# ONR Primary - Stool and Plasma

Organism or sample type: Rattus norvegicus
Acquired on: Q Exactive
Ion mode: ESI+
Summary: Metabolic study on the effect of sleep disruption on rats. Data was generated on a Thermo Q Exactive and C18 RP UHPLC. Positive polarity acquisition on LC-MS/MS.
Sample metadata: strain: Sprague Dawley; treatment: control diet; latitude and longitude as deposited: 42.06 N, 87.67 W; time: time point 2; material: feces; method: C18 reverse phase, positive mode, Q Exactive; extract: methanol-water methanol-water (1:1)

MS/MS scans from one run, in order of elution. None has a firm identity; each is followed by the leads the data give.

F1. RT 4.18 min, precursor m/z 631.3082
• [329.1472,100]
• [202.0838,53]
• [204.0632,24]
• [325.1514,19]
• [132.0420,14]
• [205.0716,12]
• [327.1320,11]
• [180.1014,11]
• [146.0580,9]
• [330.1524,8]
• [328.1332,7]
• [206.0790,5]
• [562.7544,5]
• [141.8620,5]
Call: Ion formula probably C33H44N4NaO7+.
Ranked candidates for C33H44N4O7 [M+Na]+: CCC1=C(C)C(Cc2[nH]c(Cc3[nH]c(CC4NC(=O)C(C)=C4CCO)c(C)c3CCC(=O)O)c(CCC(=O)O)c2C)NC1=O 25% | something else 75%
Fragment ions: 132.0420 = C6H7NNaO+ | 146.0580 = C7H9NNaO+ | 202.0838 = C10H13NNaO2+ | 204.0632 = C9H11NNaO3+ | 206.0790 = C9H13NNaO3+ | 325.1514 = C14H21N4O5+ | 327.1320 = C16H20N2NaO4+ | 328.1332 = C22H18NO2+

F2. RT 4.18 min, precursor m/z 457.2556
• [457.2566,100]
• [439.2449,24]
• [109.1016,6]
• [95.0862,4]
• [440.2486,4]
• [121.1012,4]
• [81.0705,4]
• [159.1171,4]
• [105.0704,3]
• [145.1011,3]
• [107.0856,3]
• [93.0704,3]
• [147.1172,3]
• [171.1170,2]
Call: Ion formula probably C25H38NaO6+.
Fragment ions: 81.0705 = C6H9+ | 93.0704 = C7H9+ | 95.0862 = C7H11+ | 105.0704 = C8H9+ | 107.0856 = C8H11+ | 109.1016 = C8H13+ | 121.1012 = C9H13+ | 145.1011 = C11H13+ | 147.1172 = C11H15+ | 159.1171 = C12H15+ | 171.1170 = C13H15+ | 457.2566 = precursor

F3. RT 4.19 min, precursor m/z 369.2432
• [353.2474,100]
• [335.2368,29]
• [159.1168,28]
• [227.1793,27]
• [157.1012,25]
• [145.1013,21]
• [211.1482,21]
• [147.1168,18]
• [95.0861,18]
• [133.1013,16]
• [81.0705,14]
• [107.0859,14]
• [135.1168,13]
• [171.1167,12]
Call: Ion formula probably C24H33O3+. A better scan would help confirm this.
Fragment ions: 81.0705 = C6H9+ | 95.0861 = C7H11+ | 107.0859 = C8H11+ | 133.1013 = C10H13+ | 135.1168 = C10H15+ | 145.1013 = C11H13+ | 147.1168 = C11H15+ | 157.1012 = C12H13+ | 159.1168 = C12H15+ | 171.1167 = C13H15+ | 211.1482 = C16H19+ | 227.1793 = C17H23+

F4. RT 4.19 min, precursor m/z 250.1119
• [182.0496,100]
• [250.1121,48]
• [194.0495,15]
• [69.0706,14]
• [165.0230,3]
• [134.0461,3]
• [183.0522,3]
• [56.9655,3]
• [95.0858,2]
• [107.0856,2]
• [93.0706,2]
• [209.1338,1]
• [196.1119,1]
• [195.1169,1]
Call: Tentatively N-(3-methylbut-2-enyl)-2-methylsulfanyl-7H-purin-6-amine, CSc1nc(NCC=C(C)C)c2[nH]cnc2n1 (C11H15N5S, [M+H]+).
Ranked candidates for C11H15N5S [M+H]+: N-(3-methylbut-2-enyl)-2-methylsulfanyl-7H-purin-6-amine, CSc1nc(NCC=C(C)C)c2[nH]cnc2n1 62% | something else 38%
Fragment ions: 69.0706 = C5H9+ | 182.0496 = C6H8N5S+ (C5H8 lost) | 194.0495 = C7H8N5S+ (C4H8 lost) | 250.1121 = precursor

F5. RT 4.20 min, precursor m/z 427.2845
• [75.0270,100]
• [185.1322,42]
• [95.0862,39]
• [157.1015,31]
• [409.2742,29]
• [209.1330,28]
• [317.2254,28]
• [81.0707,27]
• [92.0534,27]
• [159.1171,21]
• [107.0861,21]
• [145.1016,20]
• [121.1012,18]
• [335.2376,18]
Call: Losses from the precursor: H2O to 409.2742. Small ions: 159.1171 C12H15+, 157.1015 C12H13+, 145.1016 C11H13+, 121.1012 C9H13+, 107.0861 C8H11+, 95.0862 C7H11+.

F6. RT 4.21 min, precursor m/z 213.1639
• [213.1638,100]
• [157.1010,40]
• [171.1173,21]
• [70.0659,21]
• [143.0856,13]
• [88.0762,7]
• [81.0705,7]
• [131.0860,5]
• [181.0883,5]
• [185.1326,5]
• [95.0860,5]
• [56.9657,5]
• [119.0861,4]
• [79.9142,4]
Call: Losses from the precursor: C2H4 to 185.1326, C3H6 to 171.1173, C4H8 to 157.1010. Small ions: 171.1173 C13H15+, 157.1010 C12H13+, 143.0856 C11H11+, 131.0860 C10H11+, 119.0861 C9H11+, 95.0860 C7H11+, 81.0705 C6H9+.

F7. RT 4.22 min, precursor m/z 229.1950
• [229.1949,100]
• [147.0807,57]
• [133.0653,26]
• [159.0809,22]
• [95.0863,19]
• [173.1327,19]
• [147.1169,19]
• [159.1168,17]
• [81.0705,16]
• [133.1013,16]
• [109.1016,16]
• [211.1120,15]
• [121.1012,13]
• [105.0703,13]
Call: Losses from the precursor: C4H8 to 173.1327. Small ions: 173.1327 C13H17+, 159.1168 C12H15+, 147.1169 C11H15+, 133.1013 C10H13+, 121.1012 C9H13+, 109.1016 C8H13+, 105.0703 C8H9+, 81.0705 C6H9+.

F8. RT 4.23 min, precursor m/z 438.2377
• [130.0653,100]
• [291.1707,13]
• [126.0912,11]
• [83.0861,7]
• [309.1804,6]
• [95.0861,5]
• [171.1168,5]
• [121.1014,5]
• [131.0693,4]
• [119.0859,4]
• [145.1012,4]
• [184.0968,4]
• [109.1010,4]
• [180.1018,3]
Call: Likely formula C25H31N3O4 ([M+H]+, ion C25H32N3O4+).
Fragment ions: 83.0861 = C6H11+ | 95.0861 = C7H11+ | 121.1014 = C9H13+ | 126.0912 = C7H12NO+ | 130.0653 = C9H8N+ | 171.1168 = C13H15+ | 291.1707 = C16H23N2O3+

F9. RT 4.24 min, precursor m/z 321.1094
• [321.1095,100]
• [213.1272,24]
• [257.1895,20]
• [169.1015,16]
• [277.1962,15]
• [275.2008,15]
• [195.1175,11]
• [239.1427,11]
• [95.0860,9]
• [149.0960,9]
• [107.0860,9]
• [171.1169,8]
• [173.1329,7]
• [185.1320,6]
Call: Likely Enterolactone, O=C1OCC(Cc2cccc(O)c2)C1Cc1cccc(O)c1 (C18H18O4, [M+Na]+). Another ion of the same compound would help confirm this.
Fragment ions: 95.0860 = C7H11+ | 107.0860 = C8H11+ | 149.0960 = C10H13O+ | 169.1015 = C13H13+ | 171.1169 = C13H15+ | 185.1320 = C14H17+ | 195.1175 = C15H15+ | 213.1272 = C15H17O+ | 321.1095 = precursor

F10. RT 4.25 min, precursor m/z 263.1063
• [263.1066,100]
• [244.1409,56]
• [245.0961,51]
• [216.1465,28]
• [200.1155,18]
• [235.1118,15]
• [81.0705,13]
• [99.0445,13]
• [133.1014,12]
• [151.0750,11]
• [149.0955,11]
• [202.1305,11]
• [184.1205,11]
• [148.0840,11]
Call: Ion formula C18H15O2+; adduct and structure open. A better scan would help confirm this.

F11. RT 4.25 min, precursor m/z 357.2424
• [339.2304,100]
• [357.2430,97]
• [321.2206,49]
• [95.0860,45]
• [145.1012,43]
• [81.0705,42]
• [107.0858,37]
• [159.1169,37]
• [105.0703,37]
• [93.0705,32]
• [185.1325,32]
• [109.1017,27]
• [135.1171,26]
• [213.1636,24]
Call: Ion formula C23H33O3+; adduct and structure open.
Ranked candidates for C23H36O5 [M+H-2H2O]+: CC(CC(=O)O)C1CCC2C3C(=O)CC4CC(O)CCC4(C)C3CC(O)C12C 5% | CC12CCC(O)CC1CC(O)C1C2CC(=O)C2(C)C(CCCC(=O)O)CCC12 5% | CC(CCC(=O)O)C1CCC2C3C(O)CC4CC(O)CCC4(C)C3CC3OC312 4% | something else 86%
Fragment ions: 81.0705 = C6H9+ | 93.0705 = C7H9+ | 95.0860 = C7H11+ | 105.0703 = C8H9+ | 107.0858 = C8H11+ | 109.1017 = C8H13+ | 135.1171 = C10H15+ | 145.1012 = C11H13+ | 159.1169 = C12H15+ | 185.1325 = C14H17+ | 213.1636 = C16H21+ | 357.2430 = precursor

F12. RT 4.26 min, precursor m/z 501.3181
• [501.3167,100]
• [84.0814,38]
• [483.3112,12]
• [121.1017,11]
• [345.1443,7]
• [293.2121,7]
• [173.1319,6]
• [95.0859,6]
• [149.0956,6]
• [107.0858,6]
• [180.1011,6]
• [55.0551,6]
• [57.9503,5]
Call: Small ions: 121.1017 C9H13+, 107.0858 C8H11+, 95.0859 C7H11+, 84.0814 C5H10N+. Often a marker: 84.0814 (lysine or pipecolate immonium); isomers are possible.

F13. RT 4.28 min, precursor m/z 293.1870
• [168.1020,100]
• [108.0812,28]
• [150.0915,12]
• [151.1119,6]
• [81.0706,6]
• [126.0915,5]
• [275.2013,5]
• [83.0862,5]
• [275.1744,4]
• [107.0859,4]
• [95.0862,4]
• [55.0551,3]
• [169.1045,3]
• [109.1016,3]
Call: Ion formula probably C16H25N2O3+. A better scan would help confirm this.
Fragment ions: 81.0706 = C6H9+ | 83.0862 = C6H11+ | 108.0812 = C7H10N+ | 126.0915 = C7H12NO+ | 150.0915 = C9H12NO+ | 151.1119 = C10H15O+ | 168.1020 = C9H14NO2+

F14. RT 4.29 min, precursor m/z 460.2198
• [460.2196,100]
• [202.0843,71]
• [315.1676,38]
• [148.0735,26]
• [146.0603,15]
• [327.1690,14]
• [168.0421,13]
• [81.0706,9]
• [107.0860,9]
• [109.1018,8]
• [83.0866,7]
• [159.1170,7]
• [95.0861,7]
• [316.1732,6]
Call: Ion formula probably C25H31N3NaO4+.
Fragment ions: 81.0706 = C6H9+ | 83.0866 = C6H11+ | 95.0861 = C7H11+ | 107.0860 = C8H11+ | 109.1018 = C8H13+ | 146.0603 = C9H8NO+ | 148.0735 = C7H11NNaO+ | 159.1170 = C12H15+ | 168.0421 = C9H7NNaO+ | 202.0843 = C10H13NNaO2+ | 315.1676 = C16H24N2NaO3+ | 327.1690 = C17H24N2NaO3+ | 460.2196 = precursor

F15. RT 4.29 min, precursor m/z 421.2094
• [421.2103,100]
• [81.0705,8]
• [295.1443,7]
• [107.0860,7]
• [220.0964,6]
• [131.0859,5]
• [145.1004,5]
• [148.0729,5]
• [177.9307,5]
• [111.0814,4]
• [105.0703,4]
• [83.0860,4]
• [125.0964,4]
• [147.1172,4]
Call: Likely formula C23H30N2O4 ([M+Na]+, ion C23H30N2NaO4+). Another ion of the same compound would help confirm this.
Fragment ions: 81.0705 = C6H9+ | 83.0860 = C6H11+ | 105.0703 = C8H9+ | 107.0860 = C8H11+ | 111.0814 = C7H11O+ | 125.0964 = C8H13O+ | 131.0859 = C10H11+ | 147.1172 = C11H15+ | 148.0729 = C7H11NNaO+ | 220.0964 = C12H14NO3+ | 295.1443 = C18H19N2O2+ | 421.2103 = precursor

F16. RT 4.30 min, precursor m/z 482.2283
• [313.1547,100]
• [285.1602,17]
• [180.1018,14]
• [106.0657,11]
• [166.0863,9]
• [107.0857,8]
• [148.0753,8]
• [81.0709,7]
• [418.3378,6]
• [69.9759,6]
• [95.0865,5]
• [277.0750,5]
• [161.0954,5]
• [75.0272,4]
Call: Ion formula probably C26H32N3O6+. Another ion of the same compound would help confirm this.
Fragment ions: 81.0709 = C6H9+ | 95.0865 = C7H11+ | 106.0657 = C7H8N+ | 107.0857 = C8H11+ | 148.0753 = C9H10NO+ | 166.0863 = C9H12NO2+ | 180.1018 = C10H14NO2+ | 285.1602 = C17H21N2O2+ | 313.1547 = C18H21N2O3+

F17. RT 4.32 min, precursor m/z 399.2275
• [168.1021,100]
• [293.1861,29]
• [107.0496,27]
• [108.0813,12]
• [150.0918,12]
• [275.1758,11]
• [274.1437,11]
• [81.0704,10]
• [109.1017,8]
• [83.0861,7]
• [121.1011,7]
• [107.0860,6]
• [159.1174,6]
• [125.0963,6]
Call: Likely formula C23H30N2O4 ([M+H]+, ion C23H31N2O4+).
Fragment ions: 81.0704 = C6H9+ | 83.0861 = C6H11+ | 107.0496 = C7H7O+ | 107.0860 = C8H11+ | 108.0813 = C7H10N+ | 109.1017 = C8H13+ | 121.1011 = C9H13+ | 125.0963 = C8H13O+ | 150.0918 = C9H12NO+ | 159.1174 = C12H15+ | 168.1021 = C9H14NO2+ | 274.1437 = C16H20NO3+ | 275.1758 = C16H23N2O2+ | 293.1861 = C16H25N2O3+

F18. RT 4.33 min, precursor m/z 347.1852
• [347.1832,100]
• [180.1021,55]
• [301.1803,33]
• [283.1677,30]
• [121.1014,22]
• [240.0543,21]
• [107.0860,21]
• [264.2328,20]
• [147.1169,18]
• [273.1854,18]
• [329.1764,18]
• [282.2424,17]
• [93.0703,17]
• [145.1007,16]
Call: Losses from the precursor: H2O to 329.1764, CH2O2 to 301.1803, C2H2O3 to 273.1854. Small ions: 147.1169 C11H15+, 121.1014 C9H13+, 107.0860 C8H11+, 93.0703 C7H9+.

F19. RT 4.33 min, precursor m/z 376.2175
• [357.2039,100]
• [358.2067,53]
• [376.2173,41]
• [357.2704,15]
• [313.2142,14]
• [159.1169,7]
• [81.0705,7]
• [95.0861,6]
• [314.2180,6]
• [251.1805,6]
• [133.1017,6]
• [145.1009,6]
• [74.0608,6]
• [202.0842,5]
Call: Likely formula C20H32O5 ([M+Na]+, ion C20H32NaO5+). What was isolated is the M+1 isotope of that ion.

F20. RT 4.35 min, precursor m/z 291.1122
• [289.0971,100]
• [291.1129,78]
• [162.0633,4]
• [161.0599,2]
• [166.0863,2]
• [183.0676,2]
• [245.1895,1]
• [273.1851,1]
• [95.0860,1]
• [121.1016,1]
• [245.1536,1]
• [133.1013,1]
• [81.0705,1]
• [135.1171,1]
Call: Tentative formulas, best first: C18H15N2O2+, score 0.75; C10H19N4O4S+, score 0.10. The first would be C18H14N2O2 as [M+H]+.

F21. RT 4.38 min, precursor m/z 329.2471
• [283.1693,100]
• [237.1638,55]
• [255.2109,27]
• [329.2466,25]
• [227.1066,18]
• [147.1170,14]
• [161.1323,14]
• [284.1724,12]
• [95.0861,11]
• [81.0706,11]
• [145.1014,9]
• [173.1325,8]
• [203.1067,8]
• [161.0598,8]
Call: Ion formula probably C22H33O2+. This spectrum alone may not be enough to confirm it. Some main peaks are unassigned, so the spectrum may be mixed.

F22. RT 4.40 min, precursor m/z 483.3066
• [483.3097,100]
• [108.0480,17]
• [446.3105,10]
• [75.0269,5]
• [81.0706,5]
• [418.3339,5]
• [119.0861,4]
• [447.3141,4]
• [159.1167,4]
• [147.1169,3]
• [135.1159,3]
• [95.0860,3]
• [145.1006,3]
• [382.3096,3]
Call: Ion formula probably C28H44NaO5+. Another ion of the same compound would help confirm this.

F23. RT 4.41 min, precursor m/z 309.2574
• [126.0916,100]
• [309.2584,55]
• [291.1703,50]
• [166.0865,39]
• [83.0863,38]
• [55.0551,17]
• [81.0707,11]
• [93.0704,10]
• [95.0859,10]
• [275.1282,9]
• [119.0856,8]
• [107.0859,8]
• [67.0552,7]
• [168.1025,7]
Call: Ion formula probably C23H33+. A better scan would help confirm this. Some main peaks are unassigned, so the spectrum may be mixed.

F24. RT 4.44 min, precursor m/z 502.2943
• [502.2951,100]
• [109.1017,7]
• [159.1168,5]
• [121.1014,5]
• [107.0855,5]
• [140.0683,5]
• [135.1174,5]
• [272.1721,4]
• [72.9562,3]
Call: Ion formula probably C27H45NNaO4S+. Another ion of the same compound would help confirm this.
Fragment ions: 107.0855 = C8H11+ | 109.1017 = C8H13+ | 121.1014 = C9H13+ | 135.1174 = C10H15+ | 140.0683 = C5H11NNaO2+ | 159.1168 = C12H15+ | 502.2951 = precursor

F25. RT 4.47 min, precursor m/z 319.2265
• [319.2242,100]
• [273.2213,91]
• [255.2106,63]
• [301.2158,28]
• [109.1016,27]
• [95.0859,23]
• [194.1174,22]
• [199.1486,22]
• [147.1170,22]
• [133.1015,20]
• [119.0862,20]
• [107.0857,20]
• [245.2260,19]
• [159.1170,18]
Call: Losses from the precursor: H2O to 301.2158, CH2O2 to 273.2213, CH2O2 + H2O to 255.2106, C2H2O3 to 245.2260. Small ions: 159.1170 C12H15+, 147.1170 C11H15+, 133.1015 C10H13+, 119.0862 C9H11+, 109.1016 C8H13+, 107.0857 C8H11+, 95.0859 C7H11+.

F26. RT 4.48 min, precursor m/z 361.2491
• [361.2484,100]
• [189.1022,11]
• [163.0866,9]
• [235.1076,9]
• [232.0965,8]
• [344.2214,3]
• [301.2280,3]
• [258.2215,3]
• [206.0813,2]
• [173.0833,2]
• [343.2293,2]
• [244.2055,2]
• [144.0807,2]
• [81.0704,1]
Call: Tentative formulas, best first: C21H33N2O3+, score 0.69. The first would be C21H32N2O3 as [M+H]+. Assuming C21H33N2O3+: peaks explained: 301.2280 C19H29N2O+, 258.2215 C18H28N+, 235.1076 C12H15N2O3+, 232.0965 C13H14NO3+, 206.0813 C11H12NO3+, 189.1022 C11H13N2O+, 163.0866 C9H11N2O+, 144.0807 C10H10N+, 81.0704 C6H9+. Losses from the precursor: C2H4O2 to 301.2280.

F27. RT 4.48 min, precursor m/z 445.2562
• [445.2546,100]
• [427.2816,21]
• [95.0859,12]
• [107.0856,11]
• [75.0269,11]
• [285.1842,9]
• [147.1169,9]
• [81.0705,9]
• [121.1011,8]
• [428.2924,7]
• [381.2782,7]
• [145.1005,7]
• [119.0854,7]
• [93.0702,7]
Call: Ion formula probably C24H38NaO6+. A better scan would help confirm this.
Fragment ions: 81.0705 = C6H9+ | 93.0702 = C7H9+ | 95.0859 = C7H11+ | 107.0856 = C8H11+ | 119.0854 = C9H11+ | 121.1011 = C9H13+ | 147.1169 = C11H15+ | 445.2546 = precursor

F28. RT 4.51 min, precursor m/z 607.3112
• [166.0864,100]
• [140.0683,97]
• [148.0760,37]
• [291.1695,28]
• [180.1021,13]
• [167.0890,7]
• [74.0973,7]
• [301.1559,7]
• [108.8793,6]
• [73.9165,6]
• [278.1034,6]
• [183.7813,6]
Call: Ion formula probably C33H43N4O7+. Class: Tetrapyrroles and derivatives. A better scan would help confirm this.
Fragment ions: 74.0973 = C4H12N+ | 148.0760 = C9H10NO+ | 166.0864 = C9H12NO2+ | 180.1021 = C10H14NO2+ | 278.1034 = C14H16NO5+ | 301.1559 = C17H21N2O3+

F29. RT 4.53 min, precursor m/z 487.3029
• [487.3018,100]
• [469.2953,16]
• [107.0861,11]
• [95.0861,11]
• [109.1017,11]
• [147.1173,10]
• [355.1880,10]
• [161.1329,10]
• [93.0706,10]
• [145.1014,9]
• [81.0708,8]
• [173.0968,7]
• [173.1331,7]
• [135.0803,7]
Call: Ion formula probably C27H44NaO6+. Class: Steroids and steroid derivatives.
Ranked candidates for C27H44O6 [M+Na]+: Ecdysone, CC(C(O)CCC(C)(C)O)C1CCC2(O)C3=CC(=O)C4CC(O)C(O)CC4(C)C3CCC12C 26% | Ponasterone A, CC(C)CCC(O)C(C)(O)C1CCC2(O)C3=CC(=O)C4CC(O)C(O)CC4(C)C3CCC12C 6% | 2-Deoxy-20-hydroxyecdysone, CC(C)(O)CCC(O)C(C)(O)C1CCC2(O)C3=CC(=O)C4CC(O)CCC4(C)C3CCC12C 4% | something else 64%
Fragment ions: 81.0708 = C6H9+ | 93.0706 = C7H9+ | 95.0861 = C7H11+ | 107.0861 = C8H11+ | 109.1017 = C8H13+ | 135.0803 = C9H11O+ | 145.1014 = C11H13+ | 147.1173 = C11H15+ | 161.1329 = C12H17+ | 173.0968 = C12H13O+ | 173.1331 = C13H17+ | 355.1880 = C20H28NaO4+ | 487.3018 = precursor
